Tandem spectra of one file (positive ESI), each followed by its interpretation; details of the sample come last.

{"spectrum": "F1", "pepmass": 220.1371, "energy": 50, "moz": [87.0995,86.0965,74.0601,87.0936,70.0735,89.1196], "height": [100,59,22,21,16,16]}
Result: Composition C9H19N2O4+; not identified further. The selected precursor is its M+1 isotope peak. It comes off at 511 s.

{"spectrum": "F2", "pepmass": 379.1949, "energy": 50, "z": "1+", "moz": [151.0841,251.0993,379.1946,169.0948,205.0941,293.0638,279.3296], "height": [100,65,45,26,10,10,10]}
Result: Fragments: 251.0993 C10H16N2NaO4+, 205.0941 C9H14N2NaO2+, 169.0948 C6H14N2NaO2+, 151.0841 C6H12N2NaO+. Best ion formula, uncertain: C16H28N4NaO5+. (p = 0.54). It comes off at 513 s.
Ranked candidates for C16H28N4O5 [M+Na]+: 0.21 PyroGlu-Val-Lys, CC(C)C(NC(=O)C1CCC(=O)N1)C(=O)NC(CCCCN)C(=O)O | 0.79 something else

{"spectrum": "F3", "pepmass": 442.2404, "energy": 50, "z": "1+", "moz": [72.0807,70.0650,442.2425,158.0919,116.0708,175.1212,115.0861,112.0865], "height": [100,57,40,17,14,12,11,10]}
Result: Small ions: 158.0919 C6H12N3O2+, 72.0807 C4H10N+, 70.0650 C4H8N+. Often a marker: 70.0650 (proline immonium); isomers are possible. It comes off at 515 s.

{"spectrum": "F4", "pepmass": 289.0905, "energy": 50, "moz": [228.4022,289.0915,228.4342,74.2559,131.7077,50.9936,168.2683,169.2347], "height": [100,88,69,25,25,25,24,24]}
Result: Composition C11H14N4NaO4+; not identified further. This ion alone may not settle the call. Some main peaks are unassigned, so the spectrum may be mixed. It comes off at 512 s.

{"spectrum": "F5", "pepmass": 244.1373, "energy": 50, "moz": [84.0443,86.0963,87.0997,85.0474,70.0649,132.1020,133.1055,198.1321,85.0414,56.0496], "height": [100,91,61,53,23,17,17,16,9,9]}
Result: Precursor loses CH2O2 to 198.1321. Best ion formula, uncertain: C11H19N2O4+. The selected precursor is its M+1 isotope peak. (p = 0.90). It comes off at 514 s.

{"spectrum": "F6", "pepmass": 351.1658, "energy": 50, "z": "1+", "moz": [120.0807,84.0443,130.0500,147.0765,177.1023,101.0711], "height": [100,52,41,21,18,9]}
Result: [M+H]+ of C16H22N4O5; probably Gly-Phe-Gln, NCC(=O)NC(Cc1ccccc1)C(=O)NC(CCC(N)=O)C(=O)O or a near isomer. Likely class: Carboxylic acids and derivatives. (p = 0.74). It comes off at 513 s.
Ranked candidates for C16H22N4O5 [M+H]+: 0.74 Gly-Phe-Gln, NCC(=O)NC(Cc1ccccc1)C(=O)NC(CCC(N)=O)C(=O)O | 0.26 something else

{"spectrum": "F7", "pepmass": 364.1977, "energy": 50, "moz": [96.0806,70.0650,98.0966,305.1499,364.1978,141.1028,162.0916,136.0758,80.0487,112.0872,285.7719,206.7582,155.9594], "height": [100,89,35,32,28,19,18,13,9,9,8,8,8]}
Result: C17H26N5O4+; most likely C17H25N5O4 as [M+H]+. No structure assigned. Likely class: Carboxylic acids and derivatives. (p = 0.84). It comes off at 514 s.

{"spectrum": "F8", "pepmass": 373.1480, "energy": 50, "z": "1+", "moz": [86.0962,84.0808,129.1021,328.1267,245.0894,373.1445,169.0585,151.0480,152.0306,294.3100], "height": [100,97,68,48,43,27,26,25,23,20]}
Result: Precursor loses CH3NO to 328.1267. Peaks explained: 86.0962 C5H12N+, 84.0808 C5H10N+. Best ion formula, uncertain: C16H22N4NaO5+. (p = 0.51). It comes off at 515 s.

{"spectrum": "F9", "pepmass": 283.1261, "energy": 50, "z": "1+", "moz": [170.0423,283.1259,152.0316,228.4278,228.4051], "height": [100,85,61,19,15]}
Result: Peaks explained: 170.0423 C5H9NNaO4+, 152.0316 C5H7NNaO3+. Best ion formula, uncertain: C11H20N2NaO5+. Likely class: Carboxylic acids and derivatives. (p = 0.84). It comes off at 512 s.

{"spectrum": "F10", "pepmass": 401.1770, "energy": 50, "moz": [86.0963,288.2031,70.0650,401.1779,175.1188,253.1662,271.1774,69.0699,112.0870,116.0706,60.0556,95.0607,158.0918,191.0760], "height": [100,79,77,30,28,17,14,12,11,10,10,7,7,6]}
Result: Small ions: 86.0963 C5H12N+, 70.0650 C4H8N+, 69.0699 C5H9+. Often a marker: 86.0963 (leucine or isoleucine immonium), 70.0650 (proline immonium); isomers are possible. The spectrum may be mixed. It comes off at 514 s.

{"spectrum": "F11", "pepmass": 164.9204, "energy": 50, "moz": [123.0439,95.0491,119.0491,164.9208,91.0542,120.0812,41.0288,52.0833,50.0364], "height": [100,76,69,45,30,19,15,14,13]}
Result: Unknown. It comes off at 514 s.

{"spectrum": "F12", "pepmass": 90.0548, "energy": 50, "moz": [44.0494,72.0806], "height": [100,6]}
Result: Precursor loses CH2O2 to 44.0494. C3H8NO2+; most likely C3H7NO2 as [M+H]+. No structure assigned. (p = 0.99). It comes off at 512 s.
Ranked candidates for C3H7NO2 [M+H]+: 0.26 Alanine, CC(N)C(=O)O | 0.13 Sarcosine, CNCC(=O)O | 0.61 something else

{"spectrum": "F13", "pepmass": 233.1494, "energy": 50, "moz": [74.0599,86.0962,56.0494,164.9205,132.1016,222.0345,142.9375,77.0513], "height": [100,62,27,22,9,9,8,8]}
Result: Assigned ions: 86.0962 C5H12N+, 74.0599 C3H8NO+. C10H21N2O4+; most likely C10H20N2O4 as [M+H]+. No structure assigned. Likely class: Carboxylic acids and derivatives. (p = 0.95). It comes off at 515 s.
Ranked candidates for C10H20N2O4 [M+H]+: 0.30 Threonylleucine, CC(C)CC(NC(=O)C(N)C(C)O)C(=O)O | 0.10 Thr-Ile, CCC(C)C(NC(=O)C(N)C(C)O)C(=O)O | 0.60 something else

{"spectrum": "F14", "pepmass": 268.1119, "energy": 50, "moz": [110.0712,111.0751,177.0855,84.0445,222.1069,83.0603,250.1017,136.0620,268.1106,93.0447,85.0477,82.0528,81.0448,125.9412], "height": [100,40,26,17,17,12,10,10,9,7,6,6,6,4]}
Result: Precursor loses H2O to 250.1017, CH2O2 to 222.1069. [M+H]+ of C11H14N4O4; a weak lead is O=C1CCC(C(=O)NC(Cc2cnc[nH]2)C(=O)O)N1 or something close to it. The selected precursor is its M+1 isotope peak. (p = 0.57). It comes off at 515 s.

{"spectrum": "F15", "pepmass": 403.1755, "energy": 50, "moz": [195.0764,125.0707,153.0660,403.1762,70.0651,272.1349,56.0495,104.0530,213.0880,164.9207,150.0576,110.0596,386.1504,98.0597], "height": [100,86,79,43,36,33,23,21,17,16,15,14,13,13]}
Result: Ranked ion formulas (unconfirmed): C15H27N6O5S+ 0.59. If right, neutral C15H26N6O5S, [M+H]+. Under C15H27N6O5S+: main product ions: 195.0764 C9H11N2O3+, 125.0707 C6H9N2O+. It comes off at 512 s.

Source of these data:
Sample origin: Escherichia coli
Mass spectrometer: Thermo Orbitrap Exploris 240
Sample: material: culture supernatant; time: 2 h; strain: clinical isolate; treatment: untreated growth control; sample source: E coli bacteria medium supernatant; timepoint: 2h
Data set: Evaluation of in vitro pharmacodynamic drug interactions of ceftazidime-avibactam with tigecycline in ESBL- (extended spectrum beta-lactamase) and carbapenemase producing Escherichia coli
